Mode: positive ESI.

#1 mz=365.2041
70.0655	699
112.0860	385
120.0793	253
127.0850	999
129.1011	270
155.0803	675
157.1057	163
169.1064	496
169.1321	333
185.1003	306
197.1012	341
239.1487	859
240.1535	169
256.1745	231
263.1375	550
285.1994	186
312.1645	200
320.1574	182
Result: Ion formula probably C17H30N2NaO5+. Another ion of the same compound would help confirm this. Estimated probability 0.70. It comes off at 3.5 min.
Peaks:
320.1574 = C16H25NaO5+•
169.1321 = C9H17N2O+
155.0803 = C7H11N2O2+
129.1011 = C6H13N2O+
127.0850 = C4H12N2NaO+
120.0793 = C8H10N+
70.0655 = C4H8N+

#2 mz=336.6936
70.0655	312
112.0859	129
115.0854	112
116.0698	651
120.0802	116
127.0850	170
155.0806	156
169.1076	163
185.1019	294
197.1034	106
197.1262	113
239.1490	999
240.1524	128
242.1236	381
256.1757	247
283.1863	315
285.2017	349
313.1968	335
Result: Fragments with one fitting formula: 120.0802 C8H10N+, 116.0698 C5H10NO2+, 115.0854 C5H11N2O+, 70.0655 C4H8N+. Possible markers: 70.0655 (proline immonium). It comes off at 3.5 min.

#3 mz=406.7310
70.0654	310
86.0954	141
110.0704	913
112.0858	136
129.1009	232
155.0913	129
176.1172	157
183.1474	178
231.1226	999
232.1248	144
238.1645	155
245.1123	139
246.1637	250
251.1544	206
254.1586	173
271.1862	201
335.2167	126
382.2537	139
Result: Fragments with one fitting formula: 110.0704 C5H8N3+, 86.0954 C5H12N+, 70.0654 C4H8N+. Possible markers: 110.0704 (histidine immonium), 70.0654 (proline immonium). It comes off at 3.5 min.

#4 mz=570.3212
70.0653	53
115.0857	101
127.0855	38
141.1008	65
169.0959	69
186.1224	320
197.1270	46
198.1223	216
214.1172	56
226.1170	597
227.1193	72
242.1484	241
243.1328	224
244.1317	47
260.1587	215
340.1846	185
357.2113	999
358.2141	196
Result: Likely formula C25H43N7O8 ([M+H]+, ion C25H44N7O8+). A better scan would help confirm this. Estimated probability 0.89. It comes off at 3.6 min.
Peaks:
357.2113 = C16H29N4O5+
340.1846 = C16H26N3O5+
260.1587 = C11H22N3O4+
244.1317 = C15H18NO2+
242.1484 = C11H20N3O3+
226.1170 = C10H16N3O3+
214.1172 = C9H16N3O3+
198.1223 = C9H16N3O2+
197.1270 = C10H17N2O2+
186.1224 = C8H16N3O2+
169.0959 = C8H13N2O2+
115.0857 = C5H11N2O+
70.0653 = C4H8N+
Structure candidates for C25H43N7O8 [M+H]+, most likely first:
0.09 CC(C)CC(NC(=O)C(CCC(N)=O)NC(=O)C1CCCN1C(=O)C(NC(=O)C(N)CC(N)=O)C(C)C)C(=O)O (in silico)
0.07 CCC(C)C(NC(=O)C(CCC(N)=O)NC(=O)C1CCCN1C(=O)C(NC(=O)C(N)CC(N)=O)C(C)C)C(=O)O (in silico)
0.84 not listed

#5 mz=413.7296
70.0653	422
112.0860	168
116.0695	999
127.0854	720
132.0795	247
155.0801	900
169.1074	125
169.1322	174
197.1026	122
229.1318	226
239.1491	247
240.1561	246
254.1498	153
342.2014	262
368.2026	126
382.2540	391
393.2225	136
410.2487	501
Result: Fragments with one fitting formula: 116.0695 C5H10NO2+, 70.0653 C4H8N+. Possible markers: 70.0653 (proline immonium). It comes off at 3.6 min.

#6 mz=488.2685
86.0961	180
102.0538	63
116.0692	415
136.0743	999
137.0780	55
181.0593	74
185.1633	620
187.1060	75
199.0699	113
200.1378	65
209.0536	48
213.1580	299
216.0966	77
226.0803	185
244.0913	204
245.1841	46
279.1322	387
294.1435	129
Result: Likely formula C21H37N5O8 ([M+H]+, ion C21H38N5O8+). A better scan would help confirm this. Estimated probability 0.77. It comes off at 3.6 min.
Peaks:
294.1435 = C14H20N3O4+
279.1322 = C14H19N2O4+
244.0913 = C9H14N3O5+
226.0803 = C9H12N3O4+
216.0966 = C8H14N3O4+
200.1378 = C9H18N3O2+
199.0699 = C8H11N2O4+
185.1633 = C10H21N2O+
181.0593 = C8H9N2O3+
136.0743 = C8H10NO+
102.0538 = C4H8NO2+
86.0961 = C5H12N+

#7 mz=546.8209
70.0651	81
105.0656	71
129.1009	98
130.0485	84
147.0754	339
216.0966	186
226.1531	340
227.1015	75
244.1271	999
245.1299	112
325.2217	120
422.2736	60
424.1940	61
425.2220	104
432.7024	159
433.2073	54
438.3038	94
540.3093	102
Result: Fragments with one fitting formula: 147.0754 C5H11N2O3+, 70.0651 C4H8N+. It comes off at 3.6 min.

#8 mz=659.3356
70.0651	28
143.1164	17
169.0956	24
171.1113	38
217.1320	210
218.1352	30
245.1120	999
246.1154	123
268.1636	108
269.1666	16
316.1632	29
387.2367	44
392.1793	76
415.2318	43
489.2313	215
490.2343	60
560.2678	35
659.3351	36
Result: [M+H]+ of C32H46N6O9; probably CC(NC(=O)C(N)C(C)C)C(=O)N1CCCC1C(=O)NC(Cc1ccccc1)C(=O)N1CCCC1C(=O)NC(CCC(=O)O)C(=O)O or a near isomer. Estimated probability 0.80. It comes off at 3.7 min.
Peaks:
659.3351 = precursor
268.1636 = C13H22N3O3+
217.1320 = C13H17N2O+
Structure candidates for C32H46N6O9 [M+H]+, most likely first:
0.80 CC(NC(=O)C(N)C(C)C)C(=O)N1CCCC1C(=O)NC(Cc1ccccc1)C(=O)N1CCCC1C(=O)NC(CCC(=O)O)C(=O)O
0.20 not listed

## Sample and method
Source given for the study: food metagenome
Acquired on: maXis
Study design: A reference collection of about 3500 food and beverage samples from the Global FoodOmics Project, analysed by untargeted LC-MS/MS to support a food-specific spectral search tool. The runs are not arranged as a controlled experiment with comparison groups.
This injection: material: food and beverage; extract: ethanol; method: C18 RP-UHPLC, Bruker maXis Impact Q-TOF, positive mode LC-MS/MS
Study: Global Foodomics dataset 3500
